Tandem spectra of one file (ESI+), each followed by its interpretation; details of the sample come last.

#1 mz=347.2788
intense (above 30% of base peak): 83.0851 [C6H11+], 89.0605, 97.1011 [C7H13+] | moderate (10-30%): 55.0566, 71.0843 [C5H11+], 90.0638, 92.0693, 133.0857, 177.1082 | faint (below 10%): 67.0548 [C5H7+], 73.0280 [C3H5O2+], 81.0692 [C6H9+], 86.0625, 106.0757, 145.0168, 175.1480 [C13H19+], 183.0948, 198.1483
Interpretation: Ion formula probably C19H39O5+. It comes off at 1.9 min.
Structure candidates, most likely first: 3,6,9,12,15-Pentaoxatetracosan-1-ol, CCCCCCCCCOCCOCCOCCOCCOCCO as [M+H-H2O]+ (0.19); 2-[2-(2-hydroxyethoxy)ethoxy]ethyl tridecanoate, CCCCCCCCCCCCC(=O)OCCOCCOCCO as [M+H]+ (0.05); 2-[2-[2-(2-undec-10-enoxyethoxy)ethoxy]ethoxy]ethanol, C=CCCCCCCCCCOCCOCCOCCOCCO as [M+H]+ (0.04); something else (0.72)

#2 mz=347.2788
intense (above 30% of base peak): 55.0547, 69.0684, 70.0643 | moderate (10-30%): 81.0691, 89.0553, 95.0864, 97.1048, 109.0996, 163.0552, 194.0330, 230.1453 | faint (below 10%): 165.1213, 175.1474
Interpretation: Tentative formulas, best first: C20H35N4O+ (70% of fragment height). The first would be C20H34N4O as [M+H]+. If C20H35N4O+: assigned ions: 175.1474 C13H19+, 163.0552 C13H7+, 109.0996 C8H13+, 95.0864 C7H11+, 81.0691 C6H9+, 70.0643 C4H8N+, 69.0684 C5H9+, 55.0547 C4H7+. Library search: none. It comes off at 1.9 min.

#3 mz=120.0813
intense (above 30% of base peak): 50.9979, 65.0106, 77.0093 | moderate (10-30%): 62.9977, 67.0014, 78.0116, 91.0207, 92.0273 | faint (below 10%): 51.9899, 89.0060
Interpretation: Ion formula probably C8H10N+. This scan alone may not settle the call. Much of the strong signal is not assigned to this ion. It comes off at 1.8 min.

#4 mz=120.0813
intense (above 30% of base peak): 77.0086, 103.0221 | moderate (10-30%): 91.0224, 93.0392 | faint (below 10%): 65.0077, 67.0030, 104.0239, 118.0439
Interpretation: Ion formula probably C8H10N+. Much of the strong signal is not assigned to this ion. It comes off at 1.8 min.

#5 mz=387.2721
intense (above 30% of base peak): 55.0547 [C4H7+], 69.0688 [C5H9+], 95.0841 [C7H11+], 164.0107 | moderate (10-30%): 251.0871
Interpretation: Ion formula probably C21H39O6+. This scan alone may not settle the call. It comes off at 1.9 min.

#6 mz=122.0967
intense (above 30% of base peak): 51.0238 [C4H3+ (C4H9N lost)], 56.0493 [C3H6N+ (C5H6 lost)], 77.0387 [C6H5+ (C2H7N lost)], 80.0486 [C5H6N+ (C3H6 lost)] | moderate (10-30%): 55.9352, 79.0547 [C6H7+ (C2H5N lost)], 103.0532 | faint (below 10%): 54.0354, 65.0391 [C5H5+ (C3H7N lost)], 67.0206, 102.0500, 108.0576
Interpretation: Likely formula C8H11N ([M+H]+, ion C8H12N+). This scan alone may not settle the call. It comes off at 1.9 min.

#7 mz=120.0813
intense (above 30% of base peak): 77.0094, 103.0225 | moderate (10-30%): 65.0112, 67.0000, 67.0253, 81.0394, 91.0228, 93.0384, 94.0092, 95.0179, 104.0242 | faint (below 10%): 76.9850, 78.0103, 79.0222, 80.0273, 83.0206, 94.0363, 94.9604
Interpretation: Ion formula probably C8H10N+. Much of the strong signal is not assigned to this ion. It comes off at 1.8 min.

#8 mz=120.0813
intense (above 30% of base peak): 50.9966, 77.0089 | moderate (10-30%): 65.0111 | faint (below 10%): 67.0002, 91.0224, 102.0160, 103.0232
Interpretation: Ion formula probably C8H10N+. This scan alone may not settle the call. Much of the strong signal is not assigned to this ion. It comes off at 1.8 min.

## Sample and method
Organism: Antarctic bacteria
MS platform: Agilent QTOF
Medium: CGA
Treatment: untreated control
Project: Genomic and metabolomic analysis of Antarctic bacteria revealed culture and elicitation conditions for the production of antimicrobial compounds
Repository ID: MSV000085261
